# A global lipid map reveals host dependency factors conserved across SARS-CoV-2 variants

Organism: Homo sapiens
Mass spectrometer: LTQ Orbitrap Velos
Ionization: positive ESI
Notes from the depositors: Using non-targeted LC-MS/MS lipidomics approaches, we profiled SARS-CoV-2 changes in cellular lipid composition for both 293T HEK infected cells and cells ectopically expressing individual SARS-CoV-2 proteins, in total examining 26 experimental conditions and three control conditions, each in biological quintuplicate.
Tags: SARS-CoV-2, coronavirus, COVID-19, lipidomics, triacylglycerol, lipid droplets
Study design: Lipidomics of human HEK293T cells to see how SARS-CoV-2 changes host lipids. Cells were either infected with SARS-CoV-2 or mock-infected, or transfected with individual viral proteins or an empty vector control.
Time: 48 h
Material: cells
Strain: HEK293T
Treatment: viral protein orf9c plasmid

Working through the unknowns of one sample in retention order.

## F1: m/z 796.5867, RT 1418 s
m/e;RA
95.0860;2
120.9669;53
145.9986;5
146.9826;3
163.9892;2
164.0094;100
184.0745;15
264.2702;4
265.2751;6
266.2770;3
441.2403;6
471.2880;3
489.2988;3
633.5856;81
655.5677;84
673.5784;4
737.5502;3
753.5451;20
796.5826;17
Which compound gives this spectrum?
Best ion formula, uncertain: C43H84NNaO8P+. Confidence 0.71.
Peaks:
145.9986: C2H6NNaO3P+
164.0094: C2H8NNaO4P+
264.2702: C18H34N+
441.2403: C21H39NaO6P+
633.5856: C41H77O4+
655.5677: C41H76NaO4+
753.5451: C41H79NaO8P+ loss of C2H5N
796.5826: C43H84NNaO8P+ (precursor)

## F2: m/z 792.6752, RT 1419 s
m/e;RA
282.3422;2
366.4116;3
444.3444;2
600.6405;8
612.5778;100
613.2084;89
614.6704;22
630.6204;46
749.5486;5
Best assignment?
Composition C48H90NO7+; not identified further. This scan alone may not settle the call.

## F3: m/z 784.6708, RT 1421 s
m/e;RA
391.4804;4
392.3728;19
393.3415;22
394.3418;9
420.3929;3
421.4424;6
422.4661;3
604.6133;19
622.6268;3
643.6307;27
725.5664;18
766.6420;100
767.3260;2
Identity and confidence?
Best ion formula, uncertain: C46H90NO8+. Some main peaks are unassigned, so the spectrum may be mixed.

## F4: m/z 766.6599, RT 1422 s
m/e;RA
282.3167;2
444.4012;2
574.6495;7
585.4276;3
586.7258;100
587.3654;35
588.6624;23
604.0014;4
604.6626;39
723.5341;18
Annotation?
Composition C46H88NO7+; not identified further. This scan alone may not settle the call. Some main peaks are unassigned, so the spectrum may be mixed.

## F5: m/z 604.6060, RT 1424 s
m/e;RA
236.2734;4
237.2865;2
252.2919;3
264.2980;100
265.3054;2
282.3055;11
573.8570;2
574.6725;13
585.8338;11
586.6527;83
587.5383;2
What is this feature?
Best ion formula, uncertain: C40H78NO2+. This scan alone may not settle the call. Some main peaks are unassigned, so the spectrum may be mixed.

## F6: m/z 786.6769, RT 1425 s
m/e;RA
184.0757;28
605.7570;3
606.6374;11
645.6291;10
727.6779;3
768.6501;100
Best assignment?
Best ion formula, uncertain: C46H90NO8+. The selected precursor is its M+2 isotope peak. Confidence 0.64.

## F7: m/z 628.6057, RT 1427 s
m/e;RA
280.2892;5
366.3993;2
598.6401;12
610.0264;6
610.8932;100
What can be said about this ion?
Composition C42H78NO2+; not identified further. This scan alone may not settle the call. Some main peaks are unassigned, so the spectrum may be mixed.

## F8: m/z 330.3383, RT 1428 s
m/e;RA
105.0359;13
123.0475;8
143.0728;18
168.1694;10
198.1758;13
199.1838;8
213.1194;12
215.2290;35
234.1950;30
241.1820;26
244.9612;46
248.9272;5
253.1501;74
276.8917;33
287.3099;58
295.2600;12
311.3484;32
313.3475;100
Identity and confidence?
Best ion formula, uncertain: C20H44NO2+. Some main peaks are unassigned, so the spectrum may be mixed.

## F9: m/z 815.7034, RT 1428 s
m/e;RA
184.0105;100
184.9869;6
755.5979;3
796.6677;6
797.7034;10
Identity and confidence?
Best ion formula, uncertain: C47H96N2O6P+.

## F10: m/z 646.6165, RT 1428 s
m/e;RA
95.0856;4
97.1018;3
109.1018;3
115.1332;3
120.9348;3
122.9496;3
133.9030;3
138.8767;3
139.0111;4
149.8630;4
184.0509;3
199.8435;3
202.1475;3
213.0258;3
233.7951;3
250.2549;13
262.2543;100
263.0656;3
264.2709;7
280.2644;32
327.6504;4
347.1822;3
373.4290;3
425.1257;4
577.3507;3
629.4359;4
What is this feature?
C42H80NO3+; most likely C42H79NO3 as [M+H]+. No structure assigned. This scan alone may not settle the call. Confidence 0.88.
Peaks:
250.2549: C17H32N+
262.2543: C18H32N+
264.2709: C18H34N+
280.2644: C18H34NO+

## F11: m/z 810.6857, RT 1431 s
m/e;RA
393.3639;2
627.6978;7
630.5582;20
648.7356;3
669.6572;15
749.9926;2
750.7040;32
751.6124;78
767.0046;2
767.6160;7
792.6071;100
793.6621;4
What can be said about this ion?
Best ion formula, uncertain: C48H92NO8+.

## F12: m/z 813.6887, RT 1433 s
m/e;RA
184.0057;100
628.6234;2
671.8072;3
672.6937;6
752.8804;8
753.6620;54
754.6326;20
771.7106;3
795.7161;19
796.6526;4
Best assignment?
Best ion formula, uncertain: C47H94N2O6P+. This scan alone may not settle the call.

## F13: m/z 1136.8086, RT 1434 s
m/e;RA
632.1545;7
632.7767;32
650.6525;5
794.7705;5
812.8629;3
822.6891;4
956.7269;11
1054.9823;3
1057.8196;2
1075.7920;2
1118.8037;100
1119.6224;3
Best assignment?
Best ion formula, uncertain: C60H114NO18+.

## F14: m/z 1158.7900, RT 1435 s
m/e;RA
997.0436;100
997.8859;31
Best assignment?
Best ion formula, uncertain: C60H113NNaO18+. This ion alone may not settle the call.

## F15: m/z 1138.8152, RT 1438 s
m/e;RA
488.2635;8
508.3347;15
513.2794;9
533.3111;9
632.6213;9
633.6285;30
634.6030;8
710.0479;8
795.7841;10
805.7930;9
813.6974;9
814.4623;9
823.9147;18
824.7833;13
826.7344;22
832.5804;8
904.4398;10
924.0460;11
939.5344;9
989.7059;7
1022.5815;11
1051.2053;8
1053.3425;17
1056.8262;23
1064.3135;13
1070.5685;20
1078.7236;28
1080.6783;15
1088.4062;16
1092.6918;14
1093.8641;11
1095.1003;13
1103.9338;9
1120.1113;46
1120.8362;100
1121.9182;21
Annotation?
Best ion formula, uncertain: C60H114NO18+. The selected precursor is its M+2 isotope peak.

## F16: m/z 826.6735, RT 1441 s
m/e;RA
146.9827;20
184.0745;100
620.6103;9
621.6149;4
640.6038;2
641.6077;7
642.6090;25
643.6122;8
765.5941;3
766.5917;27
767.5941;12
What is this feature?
C48H93NO7P+; most likely C48H92NO7P as [M+H]+. No structure assigned. Class: Glycerophospholipids. Confidence 0.89.
Peaks:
184.0745: C5H15NO4P+
641.6077: C47H77+
766.5917: C45H83O7P+•
